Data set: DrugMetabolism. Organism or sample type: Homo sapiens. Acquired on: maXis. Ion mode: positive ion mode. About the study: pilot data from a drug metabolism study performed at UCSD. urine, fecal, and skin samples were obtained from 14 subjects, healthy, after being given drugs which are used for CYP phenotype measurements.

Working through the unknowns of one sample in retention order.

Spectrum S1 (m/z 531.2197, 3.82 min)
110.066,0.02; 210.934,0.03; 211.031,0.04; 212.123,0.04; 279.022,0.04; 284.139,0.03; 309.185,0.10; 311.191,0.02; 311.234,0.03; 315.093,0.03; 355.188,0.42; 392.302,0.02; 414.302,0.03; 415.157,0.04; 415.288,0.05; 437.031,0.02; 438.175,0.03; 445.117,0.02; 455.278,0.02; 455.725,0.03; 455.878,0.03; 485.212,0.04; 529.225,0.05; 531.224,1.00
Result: Tentative composition C26H36NaO10+. A better scan would help confirm this.
Peak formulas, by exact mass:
  309.185 = C21H25O2+
  355.188 = C20H28NaO4+
  485.212 = C25H34NaO8+ loss of CH2O2
  531.224 = precursor

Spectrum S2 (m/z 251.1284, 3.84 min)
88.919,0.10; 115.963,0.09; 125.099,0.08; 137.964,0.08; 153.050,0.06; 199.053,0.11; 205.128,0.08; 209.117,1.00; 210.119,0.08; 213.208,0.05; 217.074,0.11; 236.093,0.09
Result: C14H19O4+; most likely C14H18O4 as [M+H]+. No structure assigned. A better scan would help confirm this.
Peak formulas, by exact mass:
  209.117 = C12H17O3+ loss of C2H2O

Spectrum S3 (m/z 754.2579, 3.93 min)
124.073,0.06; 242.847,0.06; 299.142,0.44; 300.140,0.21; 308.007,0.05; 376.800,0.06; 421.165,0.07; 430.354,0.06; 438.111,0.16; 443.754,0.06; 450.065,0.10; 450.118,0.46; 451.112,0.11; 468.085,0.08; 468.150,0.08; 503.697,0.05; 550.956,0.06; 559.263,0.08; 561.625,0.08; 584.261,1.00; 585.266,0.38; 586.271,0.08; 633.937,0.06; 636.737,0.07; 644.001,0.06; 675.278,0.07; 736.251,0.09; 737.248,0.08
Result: Ranked ion formulas (unconfirmed): C40H40N3O12+ 0.20.

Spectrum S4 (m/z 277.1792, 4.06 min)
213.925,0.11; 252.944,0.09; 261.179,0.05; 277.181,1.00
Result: Composition C17H25O3+; not identified further. A better scan would help confirm this.

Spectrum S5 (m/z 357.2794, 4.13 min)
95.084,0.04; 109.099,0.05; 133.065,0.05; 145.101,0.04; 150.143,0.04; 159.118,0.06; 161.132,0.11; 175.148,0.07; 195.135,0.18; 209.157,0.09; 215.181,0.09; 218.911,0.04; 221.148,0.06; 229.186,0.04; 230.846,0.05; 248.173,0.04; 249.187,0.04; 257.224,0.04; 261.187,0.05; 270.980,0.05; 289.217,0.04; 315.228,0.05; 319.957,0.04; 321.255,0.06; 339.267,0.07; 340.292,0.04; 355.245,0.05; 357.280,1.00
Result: Tentative composition C24H37O2+. May be an in-source fragment.

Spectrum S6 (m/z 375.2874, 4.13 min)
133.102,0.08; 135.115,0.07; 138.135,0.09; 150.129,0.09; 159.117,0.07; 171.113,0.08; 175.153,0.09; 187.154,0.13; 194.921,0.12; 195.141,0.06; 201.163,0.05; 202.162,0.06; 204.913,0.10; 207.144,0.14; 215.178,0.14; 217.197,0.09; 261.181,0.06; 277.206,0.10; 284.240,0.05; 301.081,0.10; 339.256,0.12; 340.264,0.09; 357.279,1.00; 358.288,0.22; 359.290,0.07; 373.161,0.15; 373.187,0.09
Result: Tentative composition C24H39O3+. May be an in-source fragment.
Peak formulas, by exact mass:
  135.115 = C10H15+
  159.117 = C12H15+
  201.163 = C15H21+
  215.178 = C16H23+
  261.181 = C17H25O2+
  357.279 = C24H37O2+ loss of H2O

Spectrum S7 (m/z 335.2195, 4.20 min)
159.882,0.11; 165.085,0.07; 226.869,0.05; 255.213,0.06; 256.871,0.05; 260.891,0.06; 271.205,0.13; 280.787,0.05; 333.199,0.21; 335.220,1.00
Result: Composition C18H32NaO4+; not identified further. A better scan would help confirm this.

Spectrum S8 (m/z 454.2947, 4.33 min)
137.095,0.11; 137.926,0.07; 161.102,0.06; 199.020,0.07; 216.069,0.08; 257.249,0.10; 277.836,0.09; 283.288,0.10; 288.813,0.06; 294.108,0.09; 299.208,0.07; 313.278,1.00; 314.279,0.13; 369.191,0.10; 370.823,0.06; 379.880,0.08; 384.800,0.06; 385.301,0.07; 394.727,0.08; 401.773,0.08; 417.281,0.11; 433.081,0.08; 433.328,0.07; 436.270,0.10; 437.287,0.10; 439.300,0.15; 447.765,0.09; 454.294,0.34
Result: Tentative composition C21H45NO7P+. Some main peaks are unassigned, so the spectrum may be mixed.

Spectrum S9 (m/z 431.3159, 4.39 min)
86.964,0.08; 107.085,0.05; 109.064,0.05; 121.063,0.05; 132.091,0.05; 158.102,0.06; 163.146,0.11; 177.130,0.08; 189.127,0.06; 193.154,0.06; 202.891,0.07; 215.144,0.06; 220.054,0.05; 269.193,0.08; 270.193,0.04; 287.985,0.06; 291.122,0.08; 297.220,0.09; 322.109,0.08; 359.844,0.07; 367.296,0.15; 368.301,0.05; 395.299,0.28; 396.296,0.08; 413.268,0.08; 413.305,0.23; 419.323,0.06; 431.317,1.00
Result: Tentative composition C27H43O4+.

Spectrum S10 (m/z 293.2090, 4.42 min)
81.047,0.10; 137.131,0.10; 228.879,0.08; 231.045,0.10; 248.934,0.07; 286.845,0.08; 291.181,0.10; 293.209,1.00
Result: Tentative composition C18H29O3+. A better scan would help confirm this.

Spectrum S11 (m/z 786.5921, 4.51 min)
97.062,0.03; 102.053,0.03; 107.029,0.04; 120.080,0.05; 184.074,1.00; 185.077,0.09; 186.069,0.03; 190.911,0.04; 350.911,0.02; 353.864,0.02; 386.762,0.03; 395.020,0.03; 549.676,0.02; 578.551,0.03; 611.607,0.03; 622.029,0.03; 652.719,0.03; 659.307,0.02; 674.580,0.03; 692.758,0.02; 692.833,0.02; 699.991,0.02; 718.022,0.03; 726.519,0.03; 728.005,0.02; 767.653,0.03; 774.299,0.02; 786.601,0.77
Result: Tentative composition C44H85NO8P+. Class: Glycerophospholipids.
Peak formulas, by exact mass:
  120.080 = C8H10N+
  786.601 = precursor

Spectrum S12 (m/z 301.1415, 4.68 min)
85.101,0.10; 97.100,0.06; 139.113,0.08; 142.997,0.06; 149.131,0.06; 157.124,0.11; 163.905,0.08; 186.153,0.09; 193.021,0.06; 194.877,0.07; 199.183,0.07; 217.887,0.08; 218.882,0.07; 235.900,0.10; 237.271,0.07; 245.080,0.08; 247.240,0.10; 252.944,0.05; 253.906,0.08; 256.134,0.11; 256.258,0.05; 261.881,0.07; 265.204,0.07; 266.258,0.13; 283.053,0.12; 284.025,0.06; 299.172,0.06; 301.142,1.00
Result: Tentative composition C16H22NaO4+. A better scan would help confirm this.

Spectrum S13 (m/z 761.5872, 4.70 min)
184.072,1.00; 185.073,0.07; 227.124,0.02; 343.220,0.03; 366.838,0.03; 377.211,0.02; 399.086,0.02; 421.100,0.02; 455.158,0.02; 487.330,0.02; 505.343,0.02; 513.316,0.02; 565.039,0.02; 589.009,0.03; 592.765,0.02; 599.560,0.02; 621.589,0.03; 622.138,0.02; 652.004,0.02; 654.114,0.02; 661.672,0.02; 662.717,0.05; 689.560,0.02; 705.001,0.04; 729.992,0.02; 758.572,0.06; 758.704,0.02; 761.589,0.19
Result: Probably PC 34:1, C42H82NO8P, as [M+H]+. The selected precursor is its M+1 isotope peak.

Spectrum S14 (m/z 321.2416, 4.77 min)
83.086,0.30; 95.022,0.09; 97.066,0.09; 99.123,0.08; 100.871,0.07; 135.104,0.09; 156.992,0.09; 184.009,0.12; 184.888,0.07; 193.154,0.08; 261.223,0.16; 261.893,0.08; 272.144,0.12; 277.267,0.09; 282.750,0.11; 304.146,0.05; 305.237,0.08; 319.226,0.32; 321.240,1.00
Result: Composition C20H33O3+; not identified further. A better scan would help confirm this.

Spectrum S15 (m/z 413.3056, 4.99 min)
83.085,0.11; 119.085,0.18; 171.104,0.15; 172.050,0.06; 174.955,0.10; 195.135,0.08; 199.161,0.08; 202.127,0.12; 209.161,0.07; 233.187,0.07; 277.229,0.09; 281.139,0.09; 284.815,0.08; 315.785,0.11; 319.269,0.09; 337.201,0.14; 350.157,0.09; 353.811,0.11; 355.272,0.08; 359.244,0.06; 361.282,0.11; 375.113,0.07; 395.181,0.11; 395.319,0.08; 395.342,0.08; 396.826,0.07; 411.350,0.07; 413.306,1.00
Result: Tentative composition C27H41O3+.
